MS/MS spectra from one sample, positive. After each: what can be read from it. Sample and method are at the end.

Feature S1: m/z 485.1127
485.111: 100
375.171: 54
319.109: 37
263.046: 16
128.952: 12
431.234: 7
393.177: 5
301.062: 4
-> The ion is C23H21F3N2NaO3S+. This ion alone may not settle the call. RT 454 s.

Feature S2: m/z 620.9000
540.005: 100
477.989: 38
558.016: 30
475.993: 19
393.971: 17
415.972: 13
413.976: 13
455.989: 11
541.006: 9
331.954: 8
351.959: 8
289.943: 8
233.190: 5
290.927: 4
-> Reads as inorganic or metal-containing ion. RT 533 s.

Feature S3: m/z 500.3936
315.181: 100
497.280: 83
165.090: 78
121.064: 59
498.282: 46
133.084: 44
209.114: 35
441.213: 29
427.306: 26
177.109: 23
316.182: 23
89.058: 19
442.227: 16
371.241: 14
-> Best ion formula, uncertain: C28H54NO6+. This scan alone may not settle the call. RT 468 s.

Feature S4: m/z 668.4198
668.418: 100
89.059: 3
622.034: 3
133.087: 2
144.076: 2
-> Best ion formula, uncertain: C36H62NO8S+. This scan alone may not settle the call. RT 480 s.

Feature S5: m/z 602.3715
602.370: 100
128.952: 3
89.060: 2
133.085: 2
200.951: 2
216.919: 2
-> Best ion formula, uncertain: C27H56NO13+. This scan alone may not settle the call. RT 484 s.

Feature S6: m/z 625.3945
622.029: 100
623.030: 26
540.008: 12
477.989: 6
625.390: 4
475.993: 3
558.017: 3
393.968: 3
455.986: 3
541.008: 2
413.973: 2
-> Best ion formula, uncertain: C34H57O10+. This spectrum alone may not be enough to confirm it. Much of the strong signal is not assigned to this ion. RT 524 s.

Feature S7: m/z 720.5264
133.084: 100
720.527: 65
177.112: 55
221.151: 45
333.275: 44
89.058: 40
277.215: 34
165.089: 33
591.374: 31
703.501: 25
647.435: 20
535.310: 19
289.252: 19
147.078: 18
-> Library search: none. No formula scored well. By mass alone: 89.058 C4H9O2+. Often a marker: 89.058 (polyethylene glycol unit); isomers are possible. RT 463 s.

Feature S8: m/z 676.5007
133.084: 100
277.219: 52
89.059: 49
177.112: 43
221.155: 43
121.063: 40 C8H9O+
676.504: 39
547.344: 35 C28H51O10+
491.282: 34 C24H43O10+
165.089: 29 C10H13O2+
333.279: 29
603.407: 23 C32H59O10+ (loss of C4H11N)
659.466: 21 C36H67O10+ (loss of NH3)
128.951: 20
-> The ion is C36H70NO10+. This scan alone may not settle the call. RT 465 s.

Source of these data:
Organism: Homo sapiens
MS platform: maXis
Preparation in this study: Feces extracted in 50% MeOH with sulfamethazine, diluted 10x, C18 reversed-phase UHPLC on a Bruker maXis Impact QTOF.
Run details: treatment: no buffer; method: C18 RP-UHPLC, Bruker maXis Impact; clinical group: HIV infection with opioid and methamphetamine addiction; extract: 50% methanol; material: feces
Title: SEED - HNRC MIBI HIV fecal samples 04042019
Keywords: CMI, SEED, HIV, fecal, Human
